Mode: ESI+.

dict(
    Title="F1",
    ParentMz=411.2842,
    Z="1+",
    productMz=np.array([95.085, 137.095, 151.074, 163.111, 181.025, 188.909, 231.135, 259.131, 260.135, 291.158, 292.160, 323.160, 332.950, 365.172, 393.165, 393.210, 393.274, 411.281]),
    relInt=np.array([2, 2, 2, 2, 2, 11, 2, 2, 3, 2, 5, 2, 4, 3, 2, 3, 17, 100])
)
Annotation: Composition C22H39N2O5+; not identified further. A better scan would help confirm this. Retention 341 s.

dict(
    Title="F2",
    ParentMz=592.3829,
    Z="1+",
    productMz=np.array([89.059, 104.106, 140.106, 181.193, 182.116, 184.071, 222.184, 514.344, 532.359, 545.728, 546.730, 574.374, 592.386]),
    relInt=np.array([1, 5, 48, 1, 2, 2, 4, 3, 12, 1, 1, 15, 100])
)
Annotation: Losses from the precursor: C2H4O2 to 532.359. Low-mass fragments fit 140.106 C8H14NO+, 104.106 C5H14NO+. Retention 361 s.

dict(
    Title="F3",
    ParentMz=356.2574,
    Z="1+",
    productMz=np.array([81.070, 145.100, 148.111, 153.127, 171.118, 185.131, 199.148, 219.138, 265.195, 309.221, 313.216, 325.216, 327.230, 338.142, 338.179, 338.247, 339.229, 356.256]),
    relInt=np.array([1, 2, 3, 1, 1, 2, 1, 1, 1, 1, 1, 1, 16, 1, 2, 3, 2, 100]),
    annotation=["C6H9+", "C11H13+", "C10H14N+", "C10H17O+", "", "C14H17+", "", "", "", "", "", "", "C22H31O2+", "", "", "C23H32NO+", "C23H31O2+", "C23H34NO2+ precursor"]
)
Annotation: C23H34NO2+; most likely C23H33NO2 as [M+H]+. No structure assigned. Retention 367 s.

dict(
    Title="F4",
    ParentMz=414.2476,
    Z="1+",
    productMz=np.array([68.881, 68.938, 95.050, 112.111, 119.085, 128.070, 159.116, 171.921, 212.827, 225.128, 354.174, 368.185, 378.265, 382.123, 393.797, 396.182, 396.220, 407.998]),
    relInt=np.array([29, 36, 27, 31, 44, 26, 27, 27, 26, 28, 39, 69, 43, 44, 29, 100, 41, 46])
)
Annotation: Best ion formula, uncertain: C21H36NO7+. A better scan would help confirm this. Retention 371 s.

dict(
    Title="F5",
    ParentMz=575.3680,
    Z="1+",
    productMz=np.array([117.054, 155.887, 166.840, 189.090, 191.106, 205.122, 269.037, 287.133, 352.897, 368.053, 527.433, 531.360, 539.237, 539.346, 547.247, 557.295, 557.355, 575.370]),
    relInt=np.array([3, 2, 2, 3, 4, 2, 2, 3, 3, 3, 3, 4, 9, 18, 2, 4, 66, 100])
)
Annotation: Losses from the precursor: H2O to 557.355, 2 H2O to 539.346. Retention 346 s.

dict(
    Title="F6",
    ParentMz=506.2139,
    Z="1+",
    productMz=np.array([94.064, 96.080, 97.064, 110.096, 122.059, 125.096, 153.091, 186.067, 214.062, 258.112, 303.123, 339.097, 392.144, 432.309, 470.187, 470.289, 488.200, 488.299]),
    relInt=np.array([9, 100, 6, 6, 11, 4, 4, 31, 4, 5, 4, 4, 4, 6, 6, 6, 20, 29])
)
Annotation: Low-mass fragments fit 122.059 C7H8NO+, 110.096 C7H12N+, 97.064 C6H9O+, 96.080 C6H10N+, 94.064 C6H8N+. Retention 354 s.

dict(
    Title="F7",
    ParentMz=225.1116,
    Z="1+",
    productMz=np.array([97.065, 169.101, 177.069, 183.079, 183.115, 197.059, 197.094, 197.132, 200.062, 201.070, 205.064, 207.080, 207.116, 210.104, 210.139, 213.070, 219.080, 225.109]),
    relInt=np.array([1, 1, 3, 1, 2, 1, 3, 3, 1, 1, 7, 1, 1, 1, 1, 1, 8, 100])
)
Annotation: Composition C12H17O4+; not identified further. A better scan would help confirm this. Retention 335 s.

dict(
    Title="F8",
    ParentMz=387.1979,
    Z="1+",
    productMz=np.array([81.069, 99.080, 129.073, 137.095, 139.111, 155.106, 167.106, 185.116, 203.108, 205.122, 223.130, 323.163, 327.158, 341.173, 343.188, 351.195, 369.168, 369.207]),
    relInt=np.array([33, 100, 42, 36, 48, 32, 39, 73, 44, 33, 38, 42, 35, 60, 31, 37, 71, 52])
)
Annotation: Low-mass fragments fit 155.106 C9H15O2+, 139.111 C9H15O+, 137.095 C9H13O+, 99.080 C6H11O+, 81.069 C6H9+. Retention 329 s.

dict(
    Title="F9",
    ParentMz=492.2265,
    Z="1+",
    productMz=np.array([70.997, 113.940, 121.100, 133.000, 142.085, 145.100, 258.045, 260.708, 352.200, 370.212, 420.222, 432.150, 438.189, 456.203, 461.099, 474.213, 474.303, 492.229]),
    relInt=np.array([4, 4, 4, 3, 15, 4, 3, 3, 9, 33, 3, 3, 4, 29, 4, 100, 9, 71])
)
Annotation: Losses from the precursor: H2O to 474.213, 2 H2O to 456.203. Low-mass fragments fit 142.085 C7H12NO2+. Retention 334 s.

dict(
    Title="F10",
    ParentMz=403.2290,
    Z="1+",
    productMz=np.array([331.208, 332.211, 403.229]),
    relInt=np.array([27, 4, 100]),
    annotation=["C15H32NaO6+", "", "C18H36NaO8+ precursor"]
)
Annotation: C18H36NaO8+; most likely C18H36O8 as [M+Na]+. No structure assigned. Retention 347 s.
Ranked candidates for C18H36O8 [M+Na]+: CC(O)COC(C)COC(C)COC(C)COC(C)COCCC(=O)O: 0.30 | CCC(C)COCCOCCOCCOCCOCCOCCC(=O)O: 0.12 | CC(O)COC(C)COC(C)COC(C)COC(C)COC(C)C(=O)O (in silico): 0.03 | none of these: 0.55

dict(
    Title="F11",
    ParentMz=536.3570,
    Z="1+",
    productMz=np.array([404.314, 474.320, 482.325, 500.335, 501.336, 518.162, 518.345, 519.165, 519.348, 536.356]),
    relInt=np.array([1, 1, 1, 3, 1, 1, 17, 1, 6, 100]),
    annotation=["", "", "C30H44NO4+", "C30H46NO5+", "", "", "C30H48NO6+", "", "", "C30H50NO7+ precursor"]
)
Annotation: Best ion formula, uncertain: C30H50NO7+. Retention 340 s.

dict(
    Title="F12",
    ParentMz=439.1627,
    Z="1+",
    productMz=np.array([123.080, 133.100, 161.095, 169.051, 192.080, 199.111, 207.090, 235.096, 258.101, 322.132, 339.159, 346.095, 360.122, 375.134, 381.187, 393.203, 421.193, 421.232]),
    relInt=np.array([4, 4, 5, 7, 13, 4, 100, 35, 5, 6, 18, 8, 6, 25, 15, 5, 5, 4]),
    annotation=["C8H11O+", "C10H13+", "C11H13O+", "C8H10ClN2+", "C14H10N+", "C14H15O+", "C14H11N2+", "C14H11N4+", "C17H12N3+", "", "", "", "", "", "", "", "", ""]
)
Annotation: C22H24ClN6O2+; most likely C22H23ClN6O2 as [M+H]+. No structure assigned. Retention 365 s.
Ranked candidates for C22H23ClN6O2 [M+H]+: CCCC(O)c1nc(Cl)c(CO)n1Cc1ccc(-c2ccccc2-c2nn[nH]n2)cc1: 0.16 | CC(O)CCc1nc(Cl)c(CO)n1Cc1ccc(-c2ccccc2-c2nn[nH]n2)cc1: 0.14 | none of these: 0.70

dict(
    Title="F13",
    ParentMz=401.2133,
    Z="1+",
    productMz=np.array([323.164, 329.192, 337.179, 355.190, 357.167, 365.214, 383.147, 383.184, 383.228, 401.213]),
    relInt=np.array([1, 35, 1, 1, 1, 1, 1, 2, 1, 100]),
    annotation=["", "C15H30NaO6+", "", "", "", "", "", "", "", "C18H34NaO8+ precursor"]
)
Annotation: C18H34NaO8+; most likely C18H34O8 as [M+Na]+. No structure assigned. Retention 360 s.
Ranked candidates for C18H34O8 [M+Na]+: CCCCCCC(=O)OCCOCCOCCOCCOCCC(=O)O: 0.19 | C=CC(=O)OCCOCCOCCOCCOCCOCCOC(C)C: 0.05 | C=CC(=O)OCCOCCOCCOCCOCCOCCOCCC: 0.03 | none of these: 0.73

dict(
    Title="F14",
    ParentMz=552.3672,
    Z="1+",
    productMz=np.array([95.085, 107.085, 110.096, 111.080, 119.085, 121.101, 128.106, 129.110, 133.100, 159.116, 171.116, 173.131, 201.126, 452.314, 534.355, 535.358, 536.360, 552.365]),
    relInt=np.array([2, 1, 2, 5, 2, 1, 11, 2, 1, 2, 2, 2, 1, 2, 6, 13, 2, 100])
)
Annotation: Losses from the precursor: H2O to 534.355. Low-mass fragments fit 173.131 C13H17+, 171.116 C13H15+, 159.116 C12H15+, 133.100 C10H13+, 128.106 C7H14NO+, 121.101 C9H13+, 119.085 C9H11+, 111.080 C7H11O+, 110.096 C7H12N+, 107.085 C8H11+, 95.085 C7H11+. Retention 368 s.

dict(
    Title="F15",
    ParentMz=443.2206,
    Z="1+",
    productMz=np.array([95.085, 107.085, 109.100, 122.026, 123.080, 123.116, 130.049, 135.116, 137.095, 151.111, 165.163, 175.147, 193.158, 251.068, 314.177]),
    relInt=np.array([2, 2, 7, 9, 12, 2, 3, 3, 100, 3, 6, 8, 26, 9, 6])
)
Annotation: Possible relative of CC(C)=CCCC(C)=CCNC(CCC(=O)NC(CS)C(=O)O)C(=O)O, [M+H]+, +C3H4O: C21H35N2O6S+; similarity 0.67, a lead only. Tentative formulas, best first: C21H35N2O6S+ 0.37. Low-mass fragments fit 165.163 C12H21+, 137.095 C9H13O+, 123.080 C8H11O+, 109.100 C8H13+. Retention 362 s.

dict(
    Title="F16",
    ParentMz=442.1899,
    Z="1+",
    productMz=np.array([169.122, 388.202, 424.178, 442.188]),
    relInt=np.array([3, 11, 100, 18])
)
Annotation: Tentative formulas, best first: C23H34Cl2NO3+ 0.11. Losses from the precursor: H2O to 424.178. Retention 329 s.

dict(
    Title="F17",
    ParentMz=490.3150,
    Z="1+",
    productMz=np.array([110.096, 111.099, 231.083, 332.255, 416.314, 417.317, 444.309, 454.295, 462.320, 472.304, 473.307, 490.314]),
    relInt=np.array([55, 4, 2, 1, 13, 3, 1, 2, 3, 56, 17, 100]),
    annotation=["C7H12N+", "", "", "", "C26H42NO3+", "", "", "", "", "C28H42NO5+", "", "C28H44NO6+ precursor"]
)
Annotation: Best ion formula, uncertain: C28H44NO6+. Retention 363 s.
Ranked candidates for C28H43NO6 [M+H]+: Borrelidin, CC1CC(C)CC(C)C(O)C(C#N)=CC=CCC(C2CCCC2C(=O)O)OC(=O)CC(O)C(C)C1: 0.18 | none of these: 0.82

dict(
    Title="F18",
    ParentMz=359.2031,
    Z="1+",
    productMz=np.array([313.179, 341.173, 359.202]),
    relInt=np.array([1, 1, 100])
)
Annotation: Composition C14H27N6O5+; not identified further. A better scan would help confirm this. Retention 374 s.

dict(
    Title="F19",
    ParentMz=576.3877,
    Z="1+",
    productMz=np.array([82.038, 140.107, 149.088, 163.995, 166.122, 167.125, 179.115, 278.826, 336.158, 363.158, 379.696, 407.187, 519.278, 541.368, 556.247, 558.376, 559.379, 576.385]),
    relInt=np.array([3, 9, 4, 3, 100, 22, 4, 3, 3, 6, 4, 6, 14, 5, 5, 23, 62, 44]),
    annotation=["", "C8H14NO+", "", "", "C10H16NO+", "", "", "", "", "", "", "", "", "", "", "C33H52NO6+", "", "C33H54NO7+ precursor"]
)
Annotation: Best ion formula, uncertain: C33H54NO7+. A better scan would help confirm this. Retention 360 s.

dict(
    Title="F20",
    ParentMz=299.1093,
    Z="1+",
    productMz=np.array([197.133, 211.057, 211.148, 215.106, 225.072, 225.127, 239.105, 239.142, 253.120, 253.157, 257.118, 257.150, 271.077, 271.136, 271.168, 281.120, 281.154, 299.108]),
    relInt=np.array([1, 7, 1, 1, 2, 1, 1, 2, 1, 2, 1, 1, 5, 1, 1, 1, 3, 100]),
    annotation=["", "C8H12NaO5+", "", "", "C9H14NaO5+", "", "", "", "", "", "", "", "C10H16NaO7+", "", "", "", "", "C12H20NaO7+ precursor"]
)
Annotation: [M+Na]+ of C12H20O7; best candidate, uncertain: Triethyl citrate, CCOC(=O)CC(O)(CC(=O)OCC)C(=O)OCC. Retention 363 s.
Ranked candidates for C12H20O7 [M+Na]+: Triethyl citrate, CCOC(=O)CC(O)(CC(=O)OCC)C(=O)OCC: 0.58 | none of these: 0.42

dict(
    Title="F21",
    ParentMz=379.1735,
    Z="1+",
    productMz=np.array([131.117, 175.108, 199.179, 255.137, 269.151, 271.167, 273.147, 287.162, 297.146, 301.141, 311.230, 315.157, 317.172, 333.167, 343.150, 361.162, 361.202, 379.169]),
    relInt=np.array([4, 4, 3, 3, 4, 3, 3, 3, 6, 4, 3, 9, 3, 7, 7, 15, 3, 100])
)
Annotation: Tentative formulas, best first: C20H27O7+ 0.75. If right, neutral C20H26O7, [M+H]+. Assuming C20H27O7+: peaks explained: 361.162 C20H25O6+, 333.167 C19H25O5+, 317.172 C19H25O4+, 315.157 C19H23O4+, 301.141 C18H21O4+, 297.146 C19H21O3+, 287.162 C18H23O3+, 273.147 C17H21O3+, 271.167 C18H23O2+, 255.137 C17H19O2+. Losses from the precursor: H2O to 361.162, CH2O2 to 333.167, CH2O2 + H2O to 315.157. Retention 336 s.

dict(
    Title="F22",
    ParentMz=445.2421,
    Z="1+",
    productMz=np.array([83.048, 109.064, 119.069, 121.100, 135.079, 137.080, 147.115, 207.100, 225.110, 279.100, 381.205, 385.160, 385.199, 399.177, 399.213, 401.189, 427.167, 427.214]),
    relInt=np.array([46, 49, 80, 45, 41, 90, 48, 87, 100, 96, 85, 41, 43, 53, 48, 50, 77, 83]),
    annotation=["C5H7O+", "C7H9O+", "C5H11O3+", "C9H13+", "C9H11O+", "C5H13O4+", "C11H15+", "C12H15O3+", "C12H17O4+", "", "", "", "", "", "", "", "", ""]
)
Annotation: Best ion formula, uncertain: C22H37O9+. Another ion of the same compound would help confirm this. Retention 372 s.

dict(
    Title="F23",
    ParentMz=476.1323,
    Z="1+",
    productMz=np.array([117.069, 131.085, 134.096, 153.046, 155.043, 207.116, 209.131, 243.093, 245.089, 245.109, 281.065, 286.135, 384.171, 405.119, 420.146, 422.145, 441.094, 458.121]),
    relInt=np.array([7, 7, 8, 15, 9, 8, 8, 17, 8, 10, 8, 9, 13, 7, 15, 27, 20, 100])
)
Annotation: Losses from the precursor: H2O to 458.121, H2O + NH3 to 441.094. Low-mass fragments fit 134.096 C9H12N+, 131.085 C10H11+, 117.069 C9H9+. Retention 341 s.

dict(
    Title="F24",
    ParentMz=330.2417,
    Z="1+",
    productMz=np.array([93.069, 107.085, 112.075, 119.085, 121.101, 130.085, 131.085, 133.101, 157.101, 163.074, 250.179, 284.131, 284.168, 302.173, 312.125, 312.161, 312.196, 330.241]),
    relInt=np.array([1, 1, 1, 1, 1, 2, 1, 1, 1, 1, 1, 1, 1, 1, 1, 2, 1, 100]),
    annotation=["C7H9+", "C8H11+", "C6H10NO+", "C9H11+", "C9H13+", "C6H12NO2+", "C10H11+", "C10H13+", "C12H13+", "C10H11O2+", "C15H24NO2+", "", "", "", "", "", "", "C21H32NO2+ precursor"]
)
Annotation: Best ion formula, uncertain: C21H32NO2+. Retention 338 s.

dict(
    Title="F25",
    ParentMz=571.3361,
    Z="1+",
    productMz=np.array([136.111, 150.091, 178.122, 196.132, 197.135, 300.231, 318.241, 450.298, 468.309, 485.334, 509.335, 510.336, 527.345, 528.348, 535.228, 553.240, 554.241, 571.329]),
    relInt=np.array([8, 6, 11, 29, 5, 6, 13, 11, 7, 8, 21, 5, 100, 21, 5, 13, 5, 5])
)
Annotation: Tentative formulas, best first: C32H47N2O7+ 0.46. Losses from the precursor: CO2 to 527.345. Low-mass fragments fit 150.091 C9H12NO+, 136.111 C9H14N+. Retention 348 s.

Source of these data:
Source given for the study: environmental samples
MS platform: LTQ Orbitrap Elite
Study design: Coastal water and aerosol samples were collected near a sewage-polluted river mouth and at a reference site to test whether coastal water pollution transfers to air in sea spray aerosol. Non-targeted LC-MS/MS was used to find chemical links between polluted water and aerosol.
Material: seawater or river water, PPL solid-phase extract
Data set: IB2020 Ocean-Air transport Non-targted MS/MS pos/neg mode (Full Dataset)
